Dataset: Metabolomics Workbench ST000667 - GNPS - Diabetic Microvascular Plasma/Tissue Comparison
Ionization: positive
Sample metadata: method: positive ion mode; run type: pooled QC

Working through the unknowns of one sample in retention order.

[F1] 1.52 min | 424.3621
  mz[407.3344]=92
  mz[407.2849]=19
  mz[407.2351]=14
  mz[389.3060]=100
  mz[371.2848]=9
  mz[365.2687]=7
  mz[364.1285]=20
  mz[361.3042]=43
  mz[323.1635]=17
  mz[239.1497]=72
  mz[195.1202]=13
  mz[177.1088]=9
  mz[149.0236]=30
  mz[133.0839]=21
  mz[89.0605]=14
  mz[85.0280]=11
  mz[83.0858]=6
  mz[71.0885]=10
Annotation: Ion formula probably C22H50NO6+.

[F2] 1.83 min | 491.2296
  mz[491.2305]=28 C23H41O7P2+ precursor
  mz[435.1690]=100 C19H33O7P2+
  mz[417.1555]=3
  mz[379.1075]=11 C15H25O7P2+
  mz[282.0578]=3
  mz[229.0022]=46 C5H11O6P2+
  mz[195.0347]=3
  mz[183.0416]=22
  mz[165.0312]=13 C5H10O4P+
  mz[159.0212]=2
  mz[147.0218]=5 C5H8O3P+
  mz[117.0106]=4
Annotation: Ion formula probably C23H41O7P2+. Class: Benzene and substituted derivatives.

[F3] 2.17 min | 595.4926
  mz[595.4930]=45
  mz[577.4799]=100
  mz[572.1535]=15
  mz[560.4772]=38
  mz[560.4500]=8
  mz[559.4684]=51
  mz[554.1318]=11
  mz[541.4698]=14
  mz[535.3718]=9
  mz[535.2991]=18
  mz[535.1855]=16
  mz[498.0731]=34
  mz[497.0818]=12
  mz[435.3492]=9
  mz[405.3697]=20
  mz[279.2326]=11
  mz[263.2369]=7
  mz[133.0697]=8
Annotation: Ion formula probably C36H67O6+.

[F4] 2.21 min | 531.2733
  mz[531.2719]=100 C33H39O6+ precursor
  mz[411.1801]=11 C24H27O6+
  mz[397.1994]=12
  mz[307.1174]=7 C16H19O6+
  mz[263.1269]=8 C15H19O4+
  mz[243.1011]=3
  mz[235.1479]=4 C18H19+
  mz[133.0653]=17 C9H9O+
  mz[119.0866]=86 C9H11+
Annotation: Ion formula probably C33H39O6+. Another ion of the same compound would help confirm this.

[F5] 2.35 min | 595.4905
  mz[595.4915]=87 C36H67O6+ precursor
  mz[578.4881]=23
  mz[577.4827]=100 C36H65O5+
  mz[560.4718]=46
  mz[559.4715]=53 C36H63O4+
  mz[542.4689]=11
  mz[541.4639]=13 C36H61O3+
  mz[535.3680]=9
  mz[535.1829]=20
  mz[477.3945]=11 C30H53O4+
  mz[435.3483]=15 C27H47O4+
  mz[417.3384]=12
  mz[405.3702]=9 C27H49O2+
  mz[401.1933]=25
  mz[391.3549]=17 C26H47O2+
  mz[375.3711]=9
  mz[279.2321]=12 C18H31O2+
  mz[277.2258]=9
Annotation: Ion C36H67O6+, likely [M+H]+ of C36H66O6; structure open.
Possible structures for C36H66O6 [M+H]+ (probability): 0.05 CCCCCCC(O)CC=CCCCCCCC(C(=O)O)C(=CCC(O)CCCCCC)CCCCCCCC(=O)O | 0.04 CCCCCCC(O)CC=CCCCCCCC(C(=O)O)C(=CCCCCCCCCO)CCCCCCCC(=O)O | 0.91 not listed

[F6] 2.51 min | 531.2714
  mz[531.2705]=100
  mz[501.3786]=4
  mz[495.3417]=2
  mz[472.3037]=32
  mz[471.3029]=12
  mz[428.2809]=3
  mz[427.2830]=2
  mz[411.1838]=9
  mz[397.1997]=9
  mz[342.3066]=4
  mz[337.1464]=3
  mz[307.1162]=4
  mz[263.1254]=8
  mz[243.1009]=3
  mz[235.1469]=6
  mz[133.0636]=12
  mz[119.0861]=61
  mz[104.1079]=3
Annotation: Fragments with one fitting formula: 119.0861 C9H11+, 104.1079 C5H14NO+. No formula scored well. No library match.

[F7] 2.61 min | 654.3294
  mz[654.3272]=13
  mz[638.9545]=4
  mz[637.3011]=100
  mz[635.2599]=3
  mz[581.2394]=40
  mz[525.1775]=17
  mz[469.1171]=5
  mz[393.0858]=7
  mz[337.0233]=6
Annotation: Ion formula probably C33H54NO8P2+.

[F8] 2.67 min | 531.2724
  mz[531.2746]=100 C33H39O6+ precursor
  mz[411.1807]=9 C24H27O6+
  mz[397.2015]=13 C24H29O5+
  mz[307.1183]=5 C16H19O6+
  mz[263.1283]=12 C15H19O4+
  mz[261.1140]=2
  mz[243.1027]=3
  mz[235.1483]=4 C18H19+
  mz[135.0819]=2
  mz[133.0658]=14 C9H9O+
  mz[119.0869]=77 C9H11+
Annotation: Ion formula probably C33H39O6+. Another ion of the same compound would help confirm this.

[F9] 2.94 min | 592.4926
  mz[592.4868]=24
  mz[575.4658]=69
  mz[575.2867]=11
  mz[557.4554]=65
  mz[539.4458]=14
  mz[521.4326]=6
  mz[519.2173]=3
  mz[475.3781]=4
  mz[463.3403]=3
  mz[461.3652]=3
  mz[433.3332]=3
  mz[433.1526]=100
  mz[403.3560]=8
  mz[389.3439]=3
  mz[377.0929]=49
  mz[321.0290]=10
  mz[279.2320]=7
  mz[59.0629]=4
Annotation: Ion C36H66NO5+, likely [M+NH4]+ of C36H62O5; structure open.

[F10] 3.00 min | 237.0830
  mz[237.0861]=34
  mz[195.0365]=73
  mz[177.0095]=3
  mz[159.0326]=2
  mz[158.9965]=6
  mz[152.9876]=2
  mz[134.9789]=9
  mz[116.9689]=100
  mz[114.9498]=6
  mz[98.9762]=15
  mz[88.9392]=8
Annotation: Likely calcium adduct ion: CaC8H21O3S+.

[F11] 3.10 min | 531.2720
  mz[531.2744]=100 C33H39O6+ precursor
  mz[411.1787]=9 C24H27O6+
  mz[397.2008]=13 C24H29O5+
  mz[307.1177]=5 C16H19O6+
  mz[279.1222]=1
  mz[263.1285]=14 C15H19O4+
  mz[243.1007]=3 C15H15O3+
  mz[235.1486]=3 C18H19+
  mz[135.0810]=2
  mz[133.0654]=13 C9H9O+
  mz[119.0863]=69 C9H11+
Annotation: Ion formula probably C33H39O6+. Another ion of the same compound would help confirm this.

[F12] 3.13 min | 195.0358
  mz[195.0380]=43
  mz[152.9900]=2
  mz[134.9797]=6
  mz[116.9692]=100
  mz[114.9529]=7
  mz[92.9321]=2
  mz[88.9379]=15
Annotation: Likely inorganic or metal-containing ion.

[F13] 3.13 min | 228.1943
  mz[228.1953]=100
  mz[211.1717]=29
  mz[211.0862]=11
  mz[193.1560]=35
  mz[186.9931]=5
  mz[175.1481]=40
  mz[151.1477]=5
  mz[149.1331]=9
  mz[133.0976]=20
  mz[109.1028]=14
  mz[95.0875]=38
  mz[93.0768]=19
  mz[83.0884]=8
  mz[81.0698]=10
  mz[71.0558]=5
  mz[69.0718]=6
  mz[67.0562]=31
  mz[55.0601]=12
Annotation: Composition C13H26NO2+; not identified further. This scan alone may not settle the call.

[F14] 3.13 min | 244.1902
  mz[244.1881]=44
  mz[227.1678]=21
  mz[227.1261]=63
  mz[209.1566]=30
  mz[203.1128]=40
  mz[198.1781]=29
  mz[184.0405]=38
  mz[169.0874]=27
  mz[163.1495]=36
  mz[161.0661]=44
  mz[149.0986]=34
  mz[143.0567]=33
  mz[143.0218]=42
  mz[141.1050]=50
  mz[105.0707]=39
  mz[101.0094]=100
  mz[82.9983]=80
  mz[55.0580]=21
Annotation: Ion formula probably C13H26NO3+. Much of the strong signal is not assigned to this ion.

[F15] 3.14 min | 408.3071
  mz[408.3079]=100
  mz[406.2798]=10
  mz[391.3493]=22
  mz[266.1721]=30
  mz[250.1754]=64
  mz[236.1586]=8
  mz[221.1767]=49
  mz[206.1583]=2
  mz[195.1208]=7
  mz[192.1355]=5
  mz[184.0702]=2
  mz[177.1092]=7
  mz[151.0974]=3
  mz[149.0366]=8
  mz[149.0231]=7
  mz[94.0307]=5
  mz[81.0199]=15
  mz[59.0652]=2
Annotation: Composition C24H42NO4+; not identified further. This scan alone may not settle the call.

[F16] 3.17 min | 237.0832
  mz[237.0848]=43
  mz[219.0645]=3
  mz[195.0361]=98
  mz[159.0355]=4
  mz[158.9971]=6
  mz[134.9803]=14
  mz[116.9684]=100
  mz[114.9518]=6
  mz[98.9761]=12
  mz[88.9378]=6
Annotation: Likely calcium adduct ion: CaC8H21O3S+.

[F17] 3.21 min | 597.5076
  mz[580.4947]=12
  mz[580.3748]=8
  mz[579.4905]=9
  mz[562.4871]=48
  mz[561.4830]=9
  mz[544.4734]=11
  mz[526.4660]=4
  mz[419.3867]=2
  mz[404.3372]=2
  mz[319.2263]=14 C20H31O3+
  mz[317.2589]=2
  mz[316.1928]=2
  mz[301.2114]=5
  mz[299.2589]=4
  mz[281.2473]=7 C18H33O2+
  mz[219.1739]=100 C15H23O+
  mz[203.1416]=3
Annotation: Ion formula probably C36H69O6+. Another ion of the same compound would help confirm this.

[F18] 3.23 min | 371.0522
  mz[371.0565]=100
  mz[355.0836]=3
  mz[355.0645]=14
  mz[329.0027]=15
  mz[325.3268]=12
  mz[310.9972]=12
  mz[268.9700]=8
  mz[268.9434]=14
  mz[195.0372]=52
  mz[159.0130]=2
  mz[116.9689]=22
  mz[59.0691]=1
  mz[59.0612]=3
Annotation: Likely metal adduct ion.

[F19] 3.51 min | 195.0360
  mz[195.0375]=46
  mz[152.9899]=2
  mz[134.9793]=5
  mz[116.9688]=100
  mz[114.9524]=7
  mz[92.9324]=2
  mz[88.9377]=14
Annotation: Likely inorganic or metal-containing ion.

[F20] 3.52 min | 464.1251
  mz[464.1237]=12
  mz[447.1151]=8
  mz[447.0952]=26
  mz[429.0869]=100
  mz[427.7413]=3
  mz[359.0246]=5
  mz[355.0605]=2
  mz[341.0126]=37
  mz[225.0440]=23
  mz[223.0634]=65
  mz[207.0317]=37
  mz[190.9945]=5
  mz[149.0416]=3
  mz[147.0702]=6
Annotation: Likely siloxane background ion.

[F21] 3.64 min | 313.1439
  mz[313.1442]=8 C19H21O4+ precursor
  mz[296.1041]=5
  mz[205.0861]=22 C12H13O3+
  mz[149.0237]=100 C8H5O3+
  mz[119.0914]=8
  mz[91.0560]=95
  mz[65.0389]=6 C5H5+
Annotation: Likely Benzyl butyl phthalate, CCCCOC(=O)c1ccccc1C(=O)OCc1ccccc1 or a close isomer (C19H20O4, [M+H]+). Class: Benzene and substituted derivatives.
Possible structures for C19H20O4 [M+H]+ (probability): 0.45 Benzyl butyl phthalate, CCCCOC(=O)c1ccccc1C(=O)OCc1ccccc1 | 0.55 not listed

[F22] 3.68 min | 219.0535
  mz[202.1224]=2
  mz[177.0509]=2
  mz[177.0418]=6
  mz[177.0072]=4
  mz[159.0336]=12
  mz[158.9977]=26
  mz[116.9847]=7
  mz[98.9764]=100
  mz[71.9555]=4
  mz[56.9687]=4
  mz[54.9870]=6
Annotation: Likely metal adduct ion.

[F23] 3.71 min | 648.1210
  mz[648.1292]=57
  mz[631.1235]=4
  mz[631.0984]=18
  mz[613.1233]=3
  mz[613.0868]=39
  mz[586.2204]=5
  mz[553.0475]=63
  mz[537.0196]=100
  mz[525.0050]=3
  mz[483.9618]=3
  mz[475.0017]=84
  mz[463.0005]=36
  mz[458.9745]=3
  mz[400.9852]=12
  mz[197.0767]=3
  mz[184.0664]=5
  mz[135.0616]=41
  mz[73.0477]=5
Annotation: Mass differences fit NH3 to 631.0984, H2O + NH3 to 613.0868. No formula scored well. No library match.

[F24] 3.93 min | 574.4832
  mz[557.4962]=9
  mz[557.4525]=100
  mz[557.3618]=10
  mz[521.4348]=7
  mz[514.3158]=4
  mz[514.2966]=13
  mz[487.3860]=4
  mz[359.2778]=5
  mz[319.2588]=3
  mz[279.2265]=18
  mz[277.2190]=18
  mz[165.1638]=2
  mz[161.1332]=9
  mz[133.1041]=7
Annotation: Composition C36H64NO4+; not identified further. This scan alone may not settle the call.

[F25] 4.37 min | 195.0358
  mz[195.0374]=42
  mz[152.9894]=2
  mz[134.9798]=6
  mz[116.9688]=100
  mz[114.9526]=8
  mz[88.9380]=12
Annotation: Likely inorganic or metal-containing ion.
